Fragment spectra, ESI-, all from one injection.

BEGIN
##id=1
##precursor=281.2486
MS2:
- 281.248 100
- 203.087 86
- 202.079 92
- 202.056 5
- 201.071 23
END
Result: The ion is C18H33O2-. Much of the strong signal is not assigned to this ion. Observed at 148 s. Collision energy 40.

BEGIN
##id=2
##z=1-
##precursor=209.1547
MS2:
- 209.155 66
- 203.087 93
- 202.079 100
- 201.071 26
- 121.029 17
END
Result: The ion is C13H21O2-. Possibly formed in the source. Much of the strong signal is not assigned to this ion. Observed at 149 s. Collision energy 40.

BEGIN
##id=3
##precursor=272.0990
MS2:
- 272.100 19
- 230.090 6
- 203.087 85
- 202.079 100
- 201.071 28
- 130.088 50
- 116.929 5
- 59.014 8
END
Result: Fragments with one fitting formula: 59.014 C2H3O2-. Observed at 149 s. Collision energy 40.

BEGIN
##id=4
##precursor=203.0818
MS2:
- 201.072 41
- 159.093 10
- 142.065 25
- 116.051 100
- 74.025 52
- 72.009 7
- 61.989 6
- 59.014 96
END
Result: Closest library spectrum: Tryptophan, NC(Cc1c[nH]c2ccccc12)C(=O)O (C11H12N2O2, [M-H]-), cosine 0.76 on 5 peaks; too weak to name it. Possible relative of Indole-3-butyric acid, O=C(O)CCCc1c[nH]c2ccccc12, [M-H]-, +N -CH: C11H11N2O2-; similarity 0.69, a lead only. Losses from the precursor: CO2 to 159.093. Fragments with one fitting formula: 159.093 C10H11N2-, 116.051 C8H6N-, 74.025 C2H4NO2-, 72.009 C2H2NO2-, 59.014 C2H3O2-. Observed at 149 s. Collision energy 60.

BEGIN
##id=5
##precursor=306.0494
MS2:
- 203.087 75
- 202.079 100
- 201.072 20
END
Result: Ranked ion formulas (unconfirmed): C16H11ClF2NO- 0.21. Observed at 150 s. Collision energy 50.

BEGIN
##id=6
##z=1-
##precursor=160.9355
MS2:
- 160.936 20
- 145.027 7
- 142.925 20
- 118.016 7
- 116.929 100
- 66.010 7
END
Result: Likely inorganic or metal-containing ion. Confidence 0.80. Observed at 150 s. Collision energy 40.

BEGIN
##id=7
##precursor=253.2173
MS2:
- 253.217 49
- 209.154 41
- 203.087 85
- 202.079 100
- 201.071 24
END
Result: Likely formula C16H30O2 ([M-H]-, ion C16H29O2-). Much of the strong signal is not assigned to this ion. The spectrum may be mixed. Observed at 150 s. Collision energy 40.

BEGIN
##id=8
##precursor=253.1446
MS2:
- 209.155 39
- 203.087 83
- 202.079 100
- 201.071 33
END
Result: The ion is C14H21O4-. A better scan would help confirm this. Much of the strong signal is not assigned to this ion. Observed at 150 s. Collision energy 40.

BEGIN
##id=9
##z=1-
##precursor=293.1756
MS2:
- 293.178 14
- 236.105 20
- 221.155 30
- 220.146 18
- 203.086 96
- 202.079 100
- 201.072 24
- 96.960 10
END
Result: Tentative composition C17H25O4-. Much of the strong signal is not assigned to this ion. Observed at 153 s. Collision energy 40.

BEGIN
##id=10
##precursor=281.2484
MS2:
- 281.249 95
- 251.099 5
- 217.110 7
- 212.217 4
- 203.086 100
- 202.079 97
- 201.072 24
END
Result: The ion is C18H33O2-. Much of the strong signal is not assigned to this ion. Observed at 153 s. Collision energy 40.

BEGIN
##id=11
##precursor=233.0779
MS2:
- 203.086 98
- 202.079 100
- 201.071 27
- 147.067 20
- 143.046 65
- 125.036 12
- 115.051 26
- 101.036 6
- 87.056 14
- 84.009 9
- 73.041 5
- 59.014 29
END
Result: The ion is C8H13N2O6-. A better scan would help confirm this. Much of the strong signal is not assigned to this ion. Observed at 155 s. Collision energy 40.

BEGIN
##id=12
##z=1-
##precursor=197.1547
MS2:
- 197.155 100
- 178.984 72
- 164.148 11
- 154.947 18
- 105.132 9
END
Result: The ion is C12H21O2-. Observed at 155 s. Collision energy 40.

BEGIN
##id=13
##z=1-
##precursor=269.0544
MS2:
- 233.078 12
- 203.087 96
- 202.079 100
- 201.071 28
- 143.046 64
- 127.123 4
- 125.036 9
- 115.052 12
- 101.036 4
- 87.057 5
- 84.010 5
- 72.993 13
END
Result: The ion is C8H14ClN2O6-. Another ion of the same compound would help confirm this. Much of the strong signal is not assigned to this ion. Observed at 155 s. Collision energy 40.

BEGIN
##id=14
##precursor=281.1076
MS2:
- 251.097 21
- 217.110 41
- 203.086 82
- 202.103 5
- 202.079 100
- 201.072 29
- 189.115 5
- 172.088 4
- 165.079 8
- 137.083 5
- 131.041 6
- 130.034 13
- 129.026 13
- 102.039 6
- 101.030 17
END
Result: Ranked ion formulas (unconfirmed): C12H17N4O2S- 0.91. Top candidate: [M-H]- of C12H18N4O2S. Under C12H17N4O2S-: assigned ions: 251.097 C11H15N4OS-, 217.110 C11H13N4O-, 189.115 C10H13N4-, 172.088 C10H10N3-, 165.079 C7H9N4O-, 137.083 C6H9N4-, 130.034 C5H8NOS-, 102.039 C4H8NS-. The spectrum may be mixed. Observed at 155 s. Collision energy 40.

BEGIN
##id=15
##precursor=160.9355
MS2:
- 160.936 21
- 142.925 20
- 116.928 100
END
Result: Likely inorganic or metal-containing ion. Confidence 0.80. Observed at 155 s. Collision energy 40.

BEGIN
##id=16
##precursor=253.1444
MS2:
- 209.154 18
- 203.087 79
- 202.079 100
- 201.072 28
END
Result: The ion is C14H21O4-. A better scan would help confirm this. Much of the strong signal is not assigned to this ion. The spectrum may be mixed. Observed at 155 s. Collision energy 40.

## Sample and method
Acquired on: Thermo Orbitrap Exploris 120
Run type: pooled QC
This injection: chromatography: HILIC; Atlantis Premier BEH Z-HILIC Column (2.1 × 100 mm, 1.7 μm); material: Tumor cells
Dataset: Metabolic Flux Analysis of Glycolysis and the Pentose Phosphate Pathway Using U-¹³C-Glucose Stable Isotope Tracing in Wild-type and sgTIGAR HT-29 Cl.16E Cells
